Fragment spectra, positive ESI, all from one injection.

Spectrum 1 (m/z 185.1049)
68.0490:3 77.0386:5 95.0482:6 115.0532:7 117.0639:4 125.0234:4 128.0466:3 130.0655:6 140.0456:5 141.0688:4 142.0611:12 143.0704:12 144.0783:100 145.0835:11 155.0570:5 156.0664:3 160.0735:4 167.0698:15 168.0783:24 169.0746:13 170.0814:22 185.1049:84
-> Losses from the precursor: NH3 to 168.0783. Small ions: 170.0814 C8H12NO3+, 143.0704 C7H11O3+. Tentative formulas, best first: C10H14N2Na+ (67% of fragment height). Retention time: 3.3 min.

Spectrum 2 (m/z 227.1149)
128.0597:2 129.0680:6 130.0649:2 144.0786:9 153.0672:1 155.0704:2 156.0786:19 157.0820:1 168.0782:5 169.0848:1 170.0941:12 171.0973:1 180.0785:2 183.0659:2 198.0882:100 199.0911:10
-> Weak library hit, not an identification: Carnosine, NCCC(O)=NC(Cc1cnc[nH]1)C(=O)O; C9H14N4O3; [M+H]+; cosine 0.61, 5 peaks. Retention time: 3.2 min.

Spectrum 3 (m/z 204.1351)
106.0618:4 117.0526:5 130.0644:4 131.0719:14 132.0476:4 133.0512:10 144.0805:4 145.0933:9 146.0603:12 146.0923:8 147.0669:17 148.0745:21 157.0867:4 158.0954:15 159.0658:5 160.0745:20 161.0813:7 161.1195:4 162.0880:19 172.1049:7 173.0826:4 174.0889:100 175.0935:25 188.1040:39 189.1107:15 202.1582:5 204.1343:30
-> Losses from the precursor: C3H6 to 162.0880. Small ions: 158.0954 C11H12N+. Retention time: 4.2 min.

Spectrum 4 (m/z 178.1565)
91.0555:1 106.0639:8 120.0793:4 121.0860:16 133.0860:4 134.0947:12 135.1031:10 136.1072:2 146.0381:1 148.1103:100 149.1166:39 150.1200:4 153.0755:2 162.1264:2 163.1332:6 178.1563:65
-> Small ions: 163.1332 C8H19O3+, 149.1166 C7H17O3+, 121.0860 C5H13O3+. Retention time: 3.8 min.

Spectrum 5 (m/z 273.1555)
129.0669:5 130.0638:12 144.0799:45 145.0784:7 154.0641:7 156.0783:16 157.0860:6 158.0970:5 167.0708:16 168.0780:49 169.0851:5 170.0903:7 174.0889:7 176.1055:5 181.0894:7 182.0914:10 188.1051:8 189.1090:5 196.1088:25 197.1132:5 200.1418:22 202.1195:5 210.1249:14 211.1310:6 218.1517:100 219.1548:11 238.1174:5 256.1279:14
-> Losses from the precursor: NH3 to 256.1279, C3H9NO2 to 182.0914. Retention time: 4.2 min.

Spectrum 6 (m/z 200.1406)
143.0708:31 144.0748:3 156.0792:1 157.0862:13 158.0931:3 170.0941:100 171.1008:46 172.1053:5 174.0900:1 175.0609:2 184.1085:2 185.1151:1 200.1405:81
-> Small ions: 157.0862 C8H13O3+, 143.0708 C7H11O3+. Retention time: 4.1 min.

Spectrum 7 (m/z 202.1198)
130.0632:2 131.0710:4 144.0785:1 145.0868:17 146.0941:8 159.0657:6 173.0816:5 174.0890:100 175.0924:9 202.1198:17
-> Best ion formula, uncertain: C8H16N3O3+. Possibly formed in the source. Retention time: 3.7 min.

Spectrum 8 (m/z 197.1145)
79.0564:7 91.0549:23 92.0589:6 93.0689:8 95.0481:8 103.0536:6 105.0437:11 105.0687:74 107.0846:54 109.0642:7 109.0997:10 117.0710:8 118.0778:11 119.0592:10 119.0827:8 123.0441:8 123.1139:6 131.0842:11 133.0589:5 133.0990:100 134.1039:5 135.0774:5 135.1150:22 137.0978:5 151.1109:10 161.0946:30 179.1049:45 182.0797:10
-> Best ion formula, uncertain: C9H18NaO3+. Estimated probability 0.82. Retention time: 3.7 min.
Peaks: 91.0549: C7H7+; 93.0689: C7H9+; 95.0481: C6H7O+; 107.0846: C8H11+ (loss of CH7NaO3); 109.0642: C7H9O+ (loss of C2H9NaO2); 135.0774: C7H12NaO+ (loss of C2H6O2); 179.1049: C9H16NaO2+ (loss of H2O)

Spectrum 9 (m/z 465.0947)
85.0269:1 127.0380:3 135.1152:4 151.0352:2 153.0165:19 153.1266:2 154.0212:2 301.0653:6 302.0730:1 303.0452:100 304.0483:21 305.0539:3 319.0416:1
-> Tentative formulas, best first: C18H22N2NaO9S+ (100% of fragment height). Retention time: 3.6 min.

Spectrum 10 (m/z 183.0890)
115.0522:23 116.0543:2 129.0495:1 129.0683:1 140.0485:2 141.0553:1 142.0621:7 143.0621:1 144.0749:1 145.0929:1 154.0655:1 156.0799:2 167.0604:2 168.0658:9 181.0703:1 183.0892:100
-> Small ions: 168.0658 C8H10NO3+, 156.0799 C11H10N+. Retention time: 3.4 min.

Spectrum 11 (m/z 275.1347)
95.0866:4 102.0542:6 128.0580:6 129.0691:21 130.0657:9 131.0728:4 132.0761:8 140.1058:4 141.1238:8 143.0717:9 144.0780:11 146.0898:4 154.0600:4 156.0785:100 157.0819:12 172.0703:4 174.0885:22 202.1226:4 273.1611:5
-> Small ions: 130.0657 C9H8N+, 102.0542 C4H8NO2+. Tentative formulas, best first: C10H19N4O5+ (67% of fragment height). Retention time: 3.9 min.

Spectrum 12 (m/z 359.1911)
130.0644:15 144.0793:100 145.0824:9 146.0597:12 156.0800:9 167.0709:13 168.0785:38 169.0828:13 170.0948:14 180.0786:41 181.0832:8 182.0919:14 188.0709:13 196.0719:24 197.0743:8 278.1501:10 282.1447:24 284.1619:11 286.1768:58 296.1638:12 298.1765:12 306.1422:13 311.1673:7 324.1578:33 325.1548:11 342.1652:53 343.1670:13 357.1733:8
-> Losses from the precursor: NH3 to 342.1652. Small ions: 156.0800 C11H10N+, 130.0644 C9H8N+. Retention time: 4.3 min.

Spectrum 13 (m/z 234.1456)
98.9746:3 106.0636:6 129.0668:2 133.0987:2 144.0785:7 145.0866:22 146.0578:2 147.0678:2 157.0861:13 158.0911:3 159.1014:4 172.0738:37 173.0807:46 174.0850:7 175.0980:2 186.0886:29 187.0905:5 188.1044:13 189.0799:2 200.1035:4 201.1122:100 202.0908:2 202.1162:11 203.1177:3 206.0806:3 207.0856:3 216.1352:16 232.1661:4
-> Losses from the precursor: H2O to 216.1352, C2H6O to 188.1044. Small ions: 157.0861 C8H13O3+, 145.0866 C7H13O3+. Retention time: 4.0 min.

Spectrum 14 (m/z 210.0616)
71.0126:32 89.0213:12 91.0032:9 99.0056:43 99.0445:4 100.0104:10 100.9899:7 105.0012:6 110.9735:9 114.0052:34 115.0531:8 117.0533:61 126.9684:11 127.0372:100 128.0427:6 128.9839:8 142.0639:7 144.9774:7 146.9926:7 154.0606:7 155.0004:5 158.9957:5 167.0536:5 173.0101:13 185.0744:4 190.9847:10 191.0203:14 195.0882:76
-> Small ions: 154.0606 C6H8N3O2+, 71.0126 C3H3O2+. Retention time: 3.4 min.

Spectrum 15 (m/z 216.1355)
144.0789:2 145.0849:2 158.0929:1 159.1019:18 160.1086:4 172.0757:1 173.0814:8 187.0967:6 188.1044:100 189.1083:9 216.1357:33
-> Losses from the precursor: C2H4 to 188.1044. Small ions: 159.1019 C8H15O3+. Retention time: 4.1 min.

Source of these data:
Source given for the study: food metagenome
Mass spectrometer: maXis
Preparation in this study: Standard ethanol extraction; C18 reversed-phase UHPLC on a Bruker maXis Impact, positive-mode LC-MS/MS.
Study design: Untargeted metabolomics of diverse complex food samples, including condiments, sauces, spices and sweeteners, extracted with ethanol. The study is a survey of food chemistry with no designed group comparison.
Sample metadata: extract: ethanol; material: sumac; method: C18 RP-UHPLC, positive mode, maXis Impact
Data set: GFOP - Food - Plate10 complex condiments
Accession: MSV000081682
